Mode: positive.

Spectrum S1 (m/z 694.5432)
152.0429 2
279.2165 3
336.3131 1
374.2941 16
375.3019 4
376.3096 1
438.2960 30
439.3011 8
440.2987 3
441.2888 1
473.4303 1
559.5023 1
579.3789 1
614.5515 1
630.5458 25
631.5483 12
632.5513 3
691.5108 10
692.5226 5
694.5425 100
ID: Reads as inorganic or metal-containing ion. This scan alone may not settle the call. Eluted at 10.6 min.

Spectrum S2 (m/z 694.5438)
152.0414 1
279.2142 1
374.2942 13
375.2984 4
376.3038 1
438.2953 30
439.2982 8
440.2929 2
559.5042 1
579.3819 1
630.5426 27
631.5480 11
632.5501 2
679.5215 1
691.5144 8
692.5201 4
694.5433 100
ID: Reads as inorganic or metal-containing ion. This scan alone may not settle the call. Eluted at 10.7 min.

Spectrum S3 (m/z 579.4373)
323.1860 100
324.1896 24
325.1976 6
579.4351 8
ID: Tentative formulas, best first: C33H59N2O6+ 0.29. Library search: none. Eluted at 10.7 min.

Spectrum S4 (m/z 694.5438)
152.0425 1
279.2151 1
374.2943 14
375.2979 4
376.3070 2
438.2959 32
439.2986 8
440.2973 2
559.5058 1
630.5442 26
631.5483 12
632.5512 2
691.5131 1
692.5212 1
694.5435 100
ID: Reads as inorganic or metal-containing ion. This scan alone may not settle the call. Eluted at 10.7 min.

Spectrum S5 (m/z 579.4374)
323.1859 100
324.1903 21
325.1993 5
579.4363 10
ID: Tentative formulas, best first: C33H59N2O6+ 0.30. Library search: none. Eluted at 10.7 min.

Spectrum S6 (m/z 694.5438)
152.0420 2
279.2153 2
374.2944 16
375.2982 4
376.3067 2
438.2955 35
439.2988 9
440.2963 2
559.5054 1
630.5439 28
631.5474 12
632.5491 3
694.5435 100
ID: Reads as inorganic or metal-containing ion. This scan alone may not settle the call. Eluted at 10.7 min.

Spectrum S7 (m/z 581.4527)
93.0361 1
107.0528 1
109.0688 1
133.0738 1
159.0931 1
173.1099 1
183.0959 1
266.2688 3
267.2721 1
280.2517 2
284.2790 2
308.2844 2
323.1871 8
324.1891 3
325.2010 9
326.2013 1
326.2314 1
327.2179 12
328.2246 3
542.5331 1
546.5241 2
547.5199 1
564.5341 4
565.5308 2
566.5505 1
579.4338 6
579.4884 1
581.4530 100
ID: No confident formula. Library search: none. Eluted at 10.8 min.

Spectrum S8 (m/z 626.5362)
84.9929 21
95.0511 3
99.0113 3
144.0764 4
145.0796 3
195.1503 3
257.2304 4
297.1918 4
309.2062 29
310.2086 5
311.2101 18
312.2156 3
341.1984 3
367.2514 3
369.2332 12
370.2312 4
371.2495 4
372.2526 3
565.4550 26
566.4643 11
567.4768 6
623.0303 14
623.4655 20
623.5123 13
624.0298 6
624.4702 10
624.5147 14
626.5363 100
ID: Fragments with one fitting formula: 144.0764 C5H10N3O2+. No confident formula. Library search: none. Eluted at 10.8 min.

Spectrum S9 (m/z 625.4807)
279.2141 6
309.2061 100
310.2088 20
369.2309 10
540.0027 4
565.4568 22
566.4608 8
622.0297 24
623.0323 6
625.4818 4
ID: Precursor loses C2H4O2 to 565.4568. Tentative formulas, best first: C35H65N2O7+ 0.11. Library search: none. Eluted at 10.9 min.

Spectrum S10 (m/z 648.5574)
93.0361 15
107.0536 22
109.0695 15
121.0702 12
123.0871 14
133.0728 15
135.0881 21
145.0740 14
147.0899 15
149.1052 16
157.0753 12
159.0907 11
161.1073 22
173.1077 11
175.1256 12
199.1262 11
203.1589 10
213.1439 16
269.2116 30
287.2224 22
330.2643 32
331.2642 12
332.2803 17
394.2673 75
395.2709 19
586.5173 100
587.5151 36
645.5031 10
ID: Fragments with one fitting formula: 173.1077 C11H13N2+, 161.1073 C10H13N2+. No confident formula. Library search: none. Eluted at 10.9 min.

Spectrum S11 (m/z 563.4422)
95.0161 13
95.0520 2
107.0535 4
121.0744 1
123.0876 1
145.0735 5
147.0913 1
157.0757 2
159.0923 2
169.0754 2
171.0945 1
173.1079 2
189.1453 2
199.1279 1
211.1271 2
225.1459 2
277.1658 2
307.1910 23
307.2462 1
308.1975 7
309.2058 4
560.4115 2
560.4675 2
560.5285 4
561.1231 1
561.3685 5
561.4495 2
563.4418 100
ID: Fragments with one fitting formula: 173.1079 C11H13N2+, 157.0757 C10H9N2+. No confident formula. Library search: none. Eluted at 11.0 min.

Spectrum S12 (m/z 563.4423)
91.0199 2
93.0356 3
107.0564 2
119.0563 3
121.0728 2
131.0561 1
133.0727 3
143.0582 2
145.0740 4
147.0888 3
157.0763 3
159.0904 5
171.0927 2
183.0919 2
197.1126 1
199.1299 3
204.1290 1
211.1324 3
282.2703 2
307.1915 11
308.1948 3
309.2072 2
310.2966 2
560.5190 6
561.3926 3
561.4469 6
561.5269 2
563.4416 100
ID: Fragments with one fitting formula: 157.0763 C10H9N2+. No confident formula. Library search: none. Eluted at 11.1 min.

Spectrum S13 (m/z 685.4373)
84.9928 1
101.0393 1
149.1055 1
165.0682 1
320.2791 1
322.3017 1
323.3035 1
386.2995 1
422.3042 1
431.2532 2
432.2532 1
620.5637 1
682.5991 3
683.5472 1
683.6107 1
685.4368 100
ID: Ion formula C42H63NaO4P+; adduct and structure open. This ion alone may not settle the call. Eluted at 11.1 min.

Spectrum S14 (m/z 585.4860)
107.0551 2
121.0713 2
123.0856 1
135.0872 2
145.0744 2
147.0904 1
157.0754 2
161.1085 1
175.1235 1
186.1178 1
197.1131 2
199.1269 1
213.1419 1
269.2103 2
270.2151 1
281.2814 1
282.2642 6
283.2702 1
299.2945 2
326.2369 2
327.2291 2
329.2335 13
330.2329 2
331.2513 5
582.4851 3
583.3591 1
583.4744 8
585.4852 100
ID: No confident formula. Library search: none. Eluted at 11.2 min.

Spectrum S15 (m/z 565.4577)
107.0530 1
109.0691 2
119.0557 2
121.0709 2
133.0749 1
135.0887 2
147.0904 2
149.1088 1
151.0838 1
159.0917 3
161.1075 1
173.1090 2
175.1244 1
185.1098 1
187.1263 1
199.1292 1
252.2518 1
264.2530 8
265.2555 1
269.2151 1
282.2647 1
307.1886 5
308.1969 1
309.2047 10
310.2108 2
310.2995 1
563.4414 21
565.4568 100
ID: Fragments with one fitting formula: 161.1075 C10H13N2+. No confident formula. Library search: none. Eluted at 11.3 min.

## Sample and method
Species: Sarcophyton glaucum
MS platform: maXis
Method: C18 reverse phase, ESI positive, maXis
Setting: Wonder Channel
Extract: dichloromethane-methanol (1:1)
Material: soft coral crude extract
Strain: S. glaucum clade F
Latitude and longitude as deposited: 7.18 N, 134.36 E
Data set: Sarcophyton coral samples from Palau
